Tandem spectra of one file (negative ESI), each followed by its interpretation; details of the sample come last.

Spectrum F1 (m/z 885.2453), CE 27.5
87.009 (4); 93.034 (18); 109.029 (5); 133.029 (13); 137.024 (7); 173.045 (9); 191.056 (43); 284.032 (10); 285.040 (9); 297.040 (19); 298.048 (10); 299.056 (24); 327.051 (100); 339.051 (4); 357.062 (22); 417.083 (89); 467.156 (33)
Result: Tentative composition C42H45O21-. Confidence 0.78.
Assigned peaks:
87.009 C3H3O3-
93.034 C6H5O-
109.029 C6H5O2-
133.029 C8H5O2-
137.024 C7H5O3-
173.045 C7H9O5-
191.056 C7H11O6-
285.040 C15H9O6-
297.040 C16H9O6-
298.048 C16H10O6-•
299.056 C16H11O6-
327.051 C17H11O7-
339.051 C18H11O7-
357.062 C18H13O8-
417.083 C20H17O10-
467.156 C22H27O11-

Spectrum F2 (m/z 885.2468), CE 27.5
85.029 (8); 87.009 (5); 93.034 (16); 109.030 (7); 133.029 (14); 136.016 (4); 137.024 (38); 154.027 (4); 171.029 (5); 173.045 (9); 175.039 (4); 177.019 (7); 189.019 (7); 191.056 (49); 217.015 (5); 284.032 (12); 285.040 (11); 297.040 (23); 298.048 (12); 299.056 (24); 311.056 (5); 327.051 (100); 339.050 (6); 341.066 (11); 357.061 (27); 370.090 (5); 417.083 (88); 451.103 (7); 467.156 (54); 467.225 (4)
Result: Tentative composition C42H45O21-. Confidence 0.78.
Assigned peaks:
85.029 C4H5O2-
87.009 C3H3O3-
93.034 C6H5O-
109.030 C6H5O2-
133.029 C8H5O2-
137.024 C7H5O3-
171.029 C7H7O5-
173.045 C7H9O5-
175.039 C10H7O3-
177.019 C9H5O4-
191.056 C7H11O6-
284.032 C15H8O6-•
285.040 C15H9O6-
297.040 C16H9O6-
298.048 C16H10O6-•
299.056 C16H11O6-
311.056 C17H11O6-
327.051 C17H11O7-
339.050 C18H11O7-
341.066 C18H13O7-
357.061 C18H13O8-
417.083 C20H17O10-
451.103 C24H19O9-
467.156 C22H27O11-

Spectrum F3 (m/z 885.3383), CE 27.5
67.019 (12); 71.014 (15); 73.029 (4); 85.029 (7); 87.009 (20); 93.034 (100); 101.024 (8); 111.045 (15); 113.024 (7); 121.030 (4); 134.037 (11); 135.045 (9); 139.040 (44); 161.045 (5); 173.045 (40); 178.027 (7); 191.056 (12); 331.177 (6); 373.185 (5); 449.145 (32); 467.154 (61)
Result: Small ions: 139.040 C7H7O3-, 113.024 C5H5O3-, 111.045 C6H7O2-, 101.024 C4H5O3-, 93.034 C6H5O-, 87.009 C3H3O3-, 85.029 C4H5O2-, 71.014 C3H3O2-, 67.019 C4H3O-.

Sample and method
Organism listed for the study: Nerium oleander
Instrument: Q Exactive
Dataset: Reference metabolome of Nerium oleander, several tissues, redundant spectra removed
